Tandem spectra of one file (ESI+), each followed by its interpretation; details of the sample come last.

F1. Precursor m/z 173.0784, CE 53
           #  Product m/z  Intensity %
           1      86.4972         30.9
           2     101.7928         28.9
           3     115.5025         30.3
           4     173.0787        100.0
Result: The ion is C6H14NaO4+. This ion alone may not settle the call. Retention 1361 s.

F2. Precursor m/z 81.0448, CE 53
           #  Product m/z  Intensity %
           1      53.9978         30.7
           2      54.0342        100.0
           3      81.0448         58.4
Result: Best ion formula, uncertain: C4H5N2+. Retention 1354 s.
Peaks:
  81.0448: C4H5N2+ (precursor)
  54.0342: C3H4N+ loss of HCN
Possible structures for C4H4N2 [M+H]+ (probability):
  0.25 Pyrimidine, c1cncnc1
  0.08 Pyrazine, c1cnccn1
  0.04 Pyridazine, c1ccnnc1
  0.63 something else

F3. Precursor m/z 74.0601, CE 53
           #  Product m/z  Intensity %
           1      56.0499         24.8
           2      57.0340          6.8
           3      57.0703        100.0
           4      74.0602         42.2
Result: C3H8NO+; most likely C3H7NO as [M+H]+. No structure assigned. The spectrum may be mixed. Retention 1358 s.

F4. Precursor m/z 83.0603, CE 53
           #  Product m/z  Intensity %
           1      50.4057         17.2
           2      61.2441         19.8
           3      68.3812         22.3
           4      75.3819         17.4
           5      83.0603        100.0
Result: Best ion formula, uncertain: C4H7N2+. A better scan would help confirm this. Retention 1357 s.

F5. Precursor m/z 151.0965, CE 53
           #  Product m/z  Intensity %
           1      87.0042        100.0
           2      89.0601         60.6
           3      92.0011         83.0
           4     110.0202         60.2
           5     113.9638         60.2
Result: The ion is C6H15O4+. Much of the strong signal is not assigned to this ion. Retention 1361 s.

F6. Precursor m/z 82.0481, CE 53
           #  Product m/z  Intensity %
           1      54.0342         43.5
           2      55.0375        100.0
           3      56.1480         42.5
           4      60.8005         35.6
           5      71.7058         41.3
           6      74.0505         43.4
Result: The ion is C4H5N2+. What was isolated is the M+1 isotope of that ion. Retention 1361 s.

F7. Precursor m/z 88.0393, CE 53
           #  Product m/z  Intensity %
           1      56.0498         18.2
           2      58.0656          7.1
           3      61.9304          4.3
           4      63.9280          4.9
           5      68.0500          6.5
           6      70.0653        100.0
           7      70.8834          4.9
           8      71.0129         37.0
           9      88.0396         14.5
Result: The ion is C3H6NO2+. The spectrum may be mixed. Retention 1358 s.

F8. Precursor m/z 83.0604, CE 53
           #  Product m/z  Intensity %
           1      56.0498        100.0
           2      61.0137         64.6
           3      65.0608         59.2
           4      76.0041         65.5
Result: C4H7N2+; most likely C4H6N2 as [M+H]+. No structure assigned. Much of the strong signal is not assigned to this ion. Retention 1358 s.

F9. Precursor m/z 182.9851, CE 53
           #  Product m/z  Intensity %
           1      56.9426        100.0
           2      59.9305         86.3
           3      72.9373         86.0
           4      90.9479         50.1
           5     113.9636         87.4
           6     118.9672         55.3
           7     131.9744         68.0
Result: Reads as inorganic or metal-containing ion. Retention 1355 s.

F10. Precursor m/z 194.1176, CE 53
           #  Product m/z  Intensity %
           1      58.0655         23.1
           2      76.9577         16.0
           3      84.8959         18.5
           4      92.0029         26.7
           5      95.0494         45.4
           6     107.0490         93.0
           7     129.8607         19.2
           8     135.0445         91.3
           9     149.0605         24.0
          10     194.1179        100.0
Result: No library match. Formula: undetermined. Mass differences fit C2H7N to 149.0605, C3H9N to 135.0445. Retention 1364 s.

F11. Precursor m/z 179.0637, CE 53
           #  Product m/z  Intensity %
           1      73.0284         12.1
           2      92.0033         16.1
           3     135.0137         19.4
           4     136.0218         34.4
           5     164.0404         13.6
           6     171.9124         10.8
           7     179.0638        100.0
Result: Best ion formula, uncertain: C9H11N2S+. This spectrum alone may not be enough to confirm it. Retention 1349 s.
Peaks:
  179.0638: C9H11N2S+ (precursor)
  164.0404: C8H8N2S+•
  136.0218: C7H6NS+ loss of C2H5N
  135.0137: C7H5NS+•
Possible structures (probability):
  0.13 N,N-dimethyl-1,3-benzothiazol-2-amine, CN(C)c1nc2ccccc2s1 as [M+H]+
  0.04 N,N-dimethyl-1,3-benzothiazol-1-ium-1-amine, CN(C)[s+]1cnc2ccccc21 as [M]+
  0.83 something else

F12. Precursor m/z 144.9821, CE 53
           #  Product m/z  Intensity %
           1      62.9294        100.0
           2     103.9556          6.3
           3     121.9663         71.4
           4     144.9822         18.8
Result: Reads as inorganic or metal-containing ion. Retention 1354 s.

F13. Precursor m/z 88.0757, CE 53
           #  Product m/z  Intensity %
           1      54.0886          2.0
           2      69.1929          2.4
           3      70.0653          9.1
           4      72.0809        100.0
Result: The ion is C4H10NO+. Retention 1358 s.

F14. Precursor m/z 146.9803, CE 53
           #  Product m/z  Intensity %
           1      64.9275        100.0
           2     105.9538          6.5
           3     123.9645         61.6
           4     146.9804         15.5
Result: Reads as inorganic or metal-containing ion. Retention 1355 s.

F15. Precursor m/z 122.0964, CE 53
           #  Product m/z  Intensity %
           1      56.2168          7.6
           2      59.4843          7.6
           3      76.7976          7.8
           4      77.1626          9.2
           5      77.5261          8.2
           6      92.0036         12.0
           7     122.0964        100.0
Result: The ion is C8H12N+. A better scan would help confirm this. Retention 1364 s.

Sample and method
Acquired on: Thermo Q Exactive Orbitrap
Study design: Tests whether hypothalamic signalling changes the gut environment. Male mice received intracerebroventricular leptin or saline, and duodenal content was profiled by metabolomics four hours later.
Run type: blank
Dataset: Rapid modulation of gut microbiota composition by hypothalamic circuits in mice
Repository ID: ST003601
